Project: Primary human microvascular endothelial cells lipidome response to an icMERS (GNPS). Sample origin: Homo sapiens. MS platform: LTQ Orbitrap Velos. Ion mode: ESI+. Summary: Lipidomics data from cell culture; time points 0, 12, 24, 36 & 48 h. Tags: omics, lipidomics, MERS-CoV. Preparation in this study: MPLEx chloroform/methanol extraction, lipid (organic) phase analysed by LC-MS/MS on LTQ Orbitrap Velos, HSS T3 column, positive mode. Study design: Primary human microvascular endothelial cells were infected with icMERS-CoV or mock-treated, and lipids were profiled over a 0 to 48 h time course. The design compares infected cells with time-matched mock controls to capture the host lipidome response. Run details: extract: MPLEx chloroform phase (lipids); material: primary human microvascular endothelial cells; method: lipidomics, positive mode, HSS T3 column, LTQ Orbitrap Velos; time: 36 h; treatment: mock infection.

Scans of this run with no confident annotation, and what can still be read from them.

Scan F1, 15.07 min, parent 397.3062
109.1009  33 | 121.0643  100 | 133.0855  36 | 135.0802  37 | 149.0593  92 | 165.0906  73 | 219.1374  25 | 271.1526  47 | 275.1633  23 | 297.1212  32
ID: By mass alone: 135.0802 C9H11O+, 133.0855 C6H13O3+, 121.0643 C8H9O+, 109.1009 C8H13+. Tentative formulas, best first: C27H41O2+ (71% of fragment height). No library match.

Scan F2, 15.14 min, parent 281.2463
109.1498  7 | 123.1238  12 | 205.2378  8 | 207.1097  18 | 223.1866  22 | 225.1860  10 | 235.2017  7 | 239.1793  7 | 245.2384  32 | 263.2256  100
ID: Ion formula C18H33O2+; adduct and structure open. A better scan would help confirm this. Much of the strong signal is not assigned to this ion.

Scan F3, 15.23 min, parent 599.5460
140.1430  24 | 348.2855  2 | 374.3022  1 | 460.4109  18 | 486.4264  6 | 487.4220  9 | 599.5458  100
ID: C35H67N8+; most likely C35H66N8 as [M+H]+. No structure assigned. Confidence 0.88.
Fragment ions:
m/z 599.5458 C35H67N8+ (precursor)
m/z 487.4220 C27H51N8+
m/z 486.4264 C28H52N7+
m/z 460.4109 C26H50N7+
m/z 348.2855 C18H34N7+
m/z 140.1430 C9H18N+
Candidates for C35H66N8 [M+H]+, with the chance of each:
CC(C)(C)CC(C)(C)Nc1nc2nc(n1)N(C1CC(C)(C)NC(C)(C)C1)CCCCCCN2C1CC(C)(C)NC(C)(C)C1 25%
Cc1nc(NC2CCCCC2)nc(N(CCCCCCN(C)C2CC(C)(C)NC(C)(C)C2)C2CC(C)(C)NC(C)(C)C2)n1 6%
other 69%

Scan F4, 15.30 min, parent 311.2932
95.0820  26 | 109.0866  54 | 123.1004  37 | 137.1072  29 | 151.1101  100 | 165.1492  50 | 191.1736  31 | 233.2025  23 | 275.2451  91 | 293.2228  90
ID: Tentative composition C20H39O2+. Much of the strong signal is not assigned to this ion.

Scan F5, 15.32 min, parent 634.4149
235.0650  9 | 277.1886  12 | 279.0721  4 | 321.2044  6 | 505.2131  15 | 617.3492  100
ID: Ion formula C32H60NO11+; adduct and structure open. A better scan would help confirm this. Much of the strong signal is not assigned to this ion.

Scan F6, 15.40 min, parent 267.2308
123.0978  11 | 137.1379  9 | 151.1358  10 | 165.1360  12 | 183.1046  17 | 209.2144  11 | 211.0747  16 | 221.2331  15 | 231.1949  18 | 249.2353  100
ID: Ion formula C17H31O2+; adduct and structure open. A better scan would help confirm this. Much of the strong signal is not assigned to this ion.

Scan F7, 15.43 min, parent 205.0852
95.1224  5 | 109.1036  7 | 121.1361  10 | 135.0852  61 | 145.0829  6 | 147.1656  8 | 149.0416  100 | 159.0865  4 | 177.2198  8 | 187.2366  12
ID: Tentative composition C12H13O3+. A better scan would help confirm this. Much of the strong signal is not assigned to this ion.

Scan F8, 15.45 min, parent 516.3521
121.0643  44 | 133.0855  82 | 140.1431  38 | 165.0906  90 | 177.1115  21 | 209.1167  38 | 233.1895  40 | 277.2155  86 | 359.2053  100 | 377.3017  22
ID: By mass alone: 140.1431 C9H18N+, 133.0855 C6H13O3+, 121.0643 C8H9O+. Tentative formulas, best first: C27H50NO8+ (92% of fragment height). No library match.

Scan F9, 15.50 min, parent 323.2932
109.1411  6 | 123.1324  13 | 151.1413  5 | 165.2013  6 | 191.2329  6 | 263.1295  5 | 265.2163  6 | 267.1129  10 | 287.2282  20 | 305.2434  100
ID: Ion formula C21H39O2+; adduct and structure open. A better scan would help confirm this. Much of the strong signal is not assigned to this ion.

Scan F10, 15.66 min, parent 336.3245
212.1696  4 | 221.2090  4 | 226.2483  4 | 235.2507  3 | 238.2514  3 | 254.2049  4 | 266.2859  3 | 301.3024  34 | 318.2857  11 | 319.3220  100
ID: Tentative composition C22H42NO+. Confidence 0.53.

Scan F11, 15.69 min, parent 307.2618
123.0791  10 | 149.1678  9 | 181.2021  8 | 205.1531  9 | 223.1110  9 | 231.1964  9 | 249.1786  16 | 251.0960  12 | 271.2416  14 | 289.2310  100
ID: Tentative composition C20H35O2+. Much of the strong signal is not assigned to this ion.

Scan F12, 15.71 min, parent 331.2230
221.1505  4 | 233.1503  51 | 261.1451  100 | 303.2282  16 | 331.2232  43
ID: Precursor loses CO to 303.2282. Tentative formulas, best first: C19H32NaO3+ (88% of fragment height). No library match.

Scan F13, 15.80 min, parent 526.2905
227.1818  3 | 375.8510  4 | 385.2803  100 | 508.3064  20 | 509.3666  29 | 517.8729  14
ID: Tentative composition C27H45NO7P+.

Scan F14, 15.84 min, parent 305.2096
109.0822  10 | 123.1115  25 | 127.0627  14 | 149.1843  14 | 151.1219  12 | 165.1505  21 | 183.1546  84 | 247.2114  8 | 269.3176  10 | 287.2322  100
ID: Ion formula C19H29O3+; adduct and structure open. A better scan would help confirm this. Much of the strong signal is not assigned to this ion.

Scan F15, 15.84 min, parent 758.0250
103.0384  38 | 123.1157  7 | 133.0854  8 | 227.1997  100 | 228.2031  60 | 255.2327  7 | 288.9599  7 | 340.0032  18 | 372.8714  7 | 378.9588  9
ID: By mass alone: 133.0854 C6H13O3+, 123.1157 C9H15+, 103.0384 C4H7O3+. No formula scored well. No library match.
